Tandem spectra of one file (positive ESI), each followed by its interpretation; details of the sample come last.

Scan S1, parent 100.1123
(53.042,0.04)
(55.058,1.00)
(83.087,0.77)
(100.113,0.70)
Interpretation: Composition C6H14N+; not identified further. Eluted at 234 s.

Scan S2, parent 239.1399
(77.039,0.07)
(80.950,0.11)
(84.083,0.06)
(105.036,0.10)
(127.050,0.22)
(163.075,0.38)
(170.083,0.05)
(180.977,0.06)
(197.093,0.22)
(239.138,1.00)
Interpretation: Neutral losses: C3H6 to 197.093. Low-mass fragments fit 127.050 C5H7N2O2+, 77.039 C6H5+. Tentative formulas, best first: C12H19N2O3+ (56% of fragment height). Eluted at 235 s.

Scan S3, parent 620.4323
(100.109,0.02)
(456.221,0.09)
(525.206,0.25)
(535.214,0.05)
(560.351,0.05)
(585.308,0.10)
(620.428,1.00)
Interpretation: Best ion formula, uncertain: C32H63NO8P+. This scan alone may not settle the call. Eluted at 218 s.

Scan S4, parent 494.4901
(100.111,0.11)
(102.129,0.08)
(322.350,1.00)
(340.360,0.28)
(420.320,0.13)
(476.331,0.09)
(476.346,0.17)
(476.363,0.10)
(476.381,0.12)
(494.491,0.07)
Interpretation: Best ion formula, uncertain: C32H64NO2+. This scan alone may not settle the call. Eluted at 224 s.

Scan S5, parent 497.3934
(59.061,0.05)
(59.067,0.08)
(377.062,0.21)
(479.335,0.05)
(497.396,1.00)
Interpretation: Best ion formula, uncertain: C28H53N2O5+. Another ion of the same compound would help confirm this. Eluted at 238 s.

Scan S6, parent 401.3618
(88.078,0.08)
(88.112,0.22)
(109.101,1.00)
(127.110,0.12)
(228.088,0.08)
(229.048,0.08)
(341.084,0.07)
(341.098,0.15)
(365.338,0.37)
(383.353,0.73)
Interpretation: Best ion formula, uncertain: C24H49O4+. Another ion of the same compound would help confirm this. (p = 0.68). Eluted at 216 s.
Annotated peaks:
383.353: C24H47O3+ loss of H2O
109.101: C8H13+

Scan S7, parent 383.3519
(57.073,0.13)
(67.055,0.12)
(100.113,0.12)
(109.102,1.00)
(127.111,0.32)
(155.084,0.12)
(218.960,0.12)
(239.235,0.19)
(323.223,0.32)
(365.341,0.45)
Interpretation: Best ion formula, uncertain: C24H47O3+. This scan alone may not settle the call. (p = 0.76). Eluted at 216 s.
Annotated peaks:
365.341: C24H45O2+ loss of H2O
127.111: C8H15O+
109.102: C8H13+
67.055: C5H7+

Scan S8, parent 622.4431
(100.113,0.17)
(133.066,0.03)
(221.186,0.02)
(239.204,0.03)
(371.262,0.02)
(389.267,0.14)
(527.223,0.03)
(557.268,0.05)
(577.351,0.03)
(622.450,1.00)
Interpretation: Composition C32H65NO8P+; not identified further. This scan alone may not settle the call. Eluted at 220 s.

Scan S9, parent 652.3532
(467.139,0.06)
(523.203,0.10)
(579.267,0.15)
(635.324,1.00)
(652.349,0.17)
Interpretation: Best ion formula, uncertain: C34H56NO7P2+. (p = 0.57). Eluted at 222 s.
Annotated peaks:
652.349: precursor
635.324: C34H53O7P2+ loss of NH3
579.267: C30H45O7P2+ loss of C4H11N
523.203: C26H37O7P2+
467.139: C22H29O7P2+

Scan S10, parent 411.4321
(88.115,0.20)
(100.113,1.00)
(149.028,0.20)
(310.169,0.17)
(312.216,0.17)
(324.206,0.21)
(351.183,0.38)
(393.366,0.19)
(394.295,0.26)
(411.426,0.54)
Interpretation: Composition C26H55N2O+; not identified further. This scan alone may not settle the call. Eluted at 238 s.

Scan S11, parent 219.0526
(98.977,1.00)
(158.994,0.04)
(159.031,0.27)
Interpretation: Likely metal adduct ion. (p = 0.60). Eluted at 218 s.

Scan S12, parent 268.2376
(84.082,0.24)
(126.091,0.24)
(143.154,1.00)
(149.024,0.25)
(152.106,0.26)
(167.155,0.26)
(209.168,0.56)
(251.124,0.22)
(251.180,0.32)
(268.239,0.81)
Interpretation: Low-mass fragments fit 167.155 C10H19N2+, 143.154 C8H19N2+. Eluted at 224 s.

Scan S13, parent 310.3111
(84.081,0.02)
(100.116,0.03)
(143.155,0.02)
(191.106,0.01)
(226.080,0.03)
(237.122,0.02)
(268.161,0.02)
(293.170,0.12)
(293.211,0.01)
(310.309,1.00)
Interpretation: Low-mass fragments fit 84.081 C5H10N+. Eluted at 227 s.

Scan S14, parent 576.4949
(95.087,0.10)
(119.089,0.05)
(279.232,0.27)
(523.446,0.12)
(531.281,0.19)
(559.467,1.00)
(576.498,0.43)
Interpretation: Best ion formula, uncertain: C36H66NO4+. This scan alone may not settle the call. Eluted at 217 s.

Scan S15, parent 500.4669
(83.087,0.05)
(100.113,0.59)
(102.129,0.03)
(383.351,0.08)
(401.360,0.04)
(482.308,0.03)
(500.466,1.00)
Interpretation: Low-mass fragments fit 102.129 C6H16N+, 100.113 C6H14N+. Tentative formulas, best first: C30H62NO4+ (35% of fragment height). Eluted at 214 s.

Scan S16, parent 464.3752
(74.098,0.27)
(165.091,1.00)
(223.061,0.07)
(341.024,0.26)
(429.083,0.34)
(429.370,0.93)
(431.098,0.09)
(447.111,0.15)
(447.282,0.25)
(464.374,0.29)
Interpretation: Best ion formula, uncertain: C28H50NO4+. This scan alone may not settle the call. Eluted at 214 s.

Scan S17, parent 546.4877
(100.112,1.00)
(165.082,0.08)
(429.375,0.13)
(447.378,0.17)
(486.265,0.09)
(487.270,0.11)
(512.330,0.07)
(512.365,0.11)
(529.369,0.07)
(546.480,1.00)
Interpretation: Low-mass fragments fit 100.112 C6H14N+. Tentative formulas, best first: C35H64NO3+ (30% of fragment height). Eluted at 217 s.

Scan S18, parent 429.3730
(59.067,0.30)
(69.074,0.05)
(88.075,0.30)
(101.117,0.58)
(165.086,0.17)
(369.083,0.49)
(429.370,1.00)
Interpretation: Best ion formula, uncertain: C29H49O2+. This scan alone may not settle the call. Eluted at 217 s.

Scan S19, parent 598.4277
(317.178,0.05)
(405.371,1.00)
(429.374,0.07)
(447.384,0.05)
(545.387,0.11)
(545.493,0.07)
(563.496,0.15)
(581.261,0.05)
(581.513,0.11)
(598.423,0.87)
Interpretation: Tentative formulas, best first: C40H56NO3+ (55% of fragment height). Eluted at 236 s.

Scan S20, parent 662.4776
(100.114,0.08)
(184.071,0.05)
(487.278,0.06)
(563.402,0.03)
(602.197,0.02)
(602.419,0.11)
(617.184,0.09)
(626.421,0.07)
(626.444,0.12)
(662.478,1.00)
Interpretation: Best ion formula, uncertain: C35H69NO8P+. Eluted at 236 s.

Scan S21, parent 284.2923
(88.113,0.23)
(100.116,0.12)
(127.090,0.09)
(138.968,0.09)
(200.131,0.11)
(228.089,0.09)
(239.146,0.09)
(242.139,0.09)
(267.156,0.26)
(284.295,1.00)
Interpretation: Best ion formula, uncertain: C18H38NO+. This scan alone may not settle the call. Eluted at 218 s.

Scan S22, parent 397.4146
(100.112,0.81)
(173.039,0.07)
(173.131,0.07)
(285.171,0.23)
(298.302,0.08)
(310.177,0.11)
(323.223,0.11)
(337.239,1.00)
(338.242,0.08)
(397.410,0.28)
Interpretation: Composition C25H53N2O+; not identified further. This scan alone may not settle the call. Eluted at 219 s.

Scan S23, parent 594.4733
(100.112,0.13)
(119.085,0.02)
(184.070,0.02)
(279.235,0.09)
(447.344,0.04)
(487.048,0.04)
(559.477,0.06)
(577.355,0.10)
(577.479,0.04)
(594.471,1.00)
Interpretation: Low-mass fragments fit 100.112 C6H14N+. Eluted at 228 s.

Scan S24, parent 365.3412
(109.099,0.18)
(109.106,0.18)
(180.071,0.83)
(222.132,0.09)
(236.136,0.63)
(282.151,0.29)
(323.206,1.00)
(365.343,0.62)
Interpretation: Best ion formula, uncertain: C24H45O2+. This scan alone may not settle the call. Eluted at 216 s.

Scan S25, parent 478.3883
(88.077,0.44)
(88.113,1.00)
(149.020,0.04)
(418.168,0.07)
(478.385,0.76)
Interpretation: Composition C29H52NO4+; not identified further. This scan alone may not settle the call. (p = 0.96). Eluted at 219 s.
Annotated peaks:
478.385: precursor
88.113: C5H14N+

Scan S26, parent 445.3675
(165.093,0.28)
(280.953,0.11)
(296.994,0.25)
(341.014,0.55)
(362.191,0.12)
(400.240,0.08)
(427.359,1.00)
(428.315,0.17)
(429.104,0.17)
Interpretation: Best ion formula, uncertain: C29H49O3+. Eluted at 230 s.

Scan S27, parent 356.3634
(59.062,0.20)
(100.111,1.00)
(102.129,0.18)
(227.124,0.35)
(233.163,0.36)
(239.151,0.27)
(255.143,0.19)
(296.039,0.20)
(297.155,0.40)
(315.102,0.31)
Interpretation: Low-mass fragments fit 102.129 C6H16N+, 100.111 C6H14N+. Eluted at 219 s.

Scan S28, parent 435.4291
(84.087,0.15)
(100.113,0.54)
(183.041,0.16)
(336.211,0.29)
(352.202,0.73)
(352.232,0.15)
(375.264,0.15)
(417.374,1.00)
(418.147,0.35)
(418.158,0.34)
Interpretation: Best ion formula, uncertain: C28H55N2O+. This scan alone may not settle the call. Eluted at 230 s.

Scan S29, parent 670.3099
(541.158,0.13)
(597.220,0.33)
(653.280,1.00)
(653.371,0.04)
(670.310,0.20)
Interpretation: Tentative formulas, best first: C32H48NO14+ (82% of fragment height); C36H45N3NaO8+ (82% of fragment height). Eluted at 220 s.

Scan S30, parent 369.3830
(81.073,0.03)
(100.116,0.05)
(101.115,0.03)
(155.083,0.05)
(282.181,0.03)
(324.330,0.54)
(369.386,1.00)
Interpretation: Composition C23H49N2O+; not identified further. This scan alone may not settle the call. Eluted at 219 s.

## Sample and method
Species: Homo sapiens
Treatment: rest
Material: plasma
Method: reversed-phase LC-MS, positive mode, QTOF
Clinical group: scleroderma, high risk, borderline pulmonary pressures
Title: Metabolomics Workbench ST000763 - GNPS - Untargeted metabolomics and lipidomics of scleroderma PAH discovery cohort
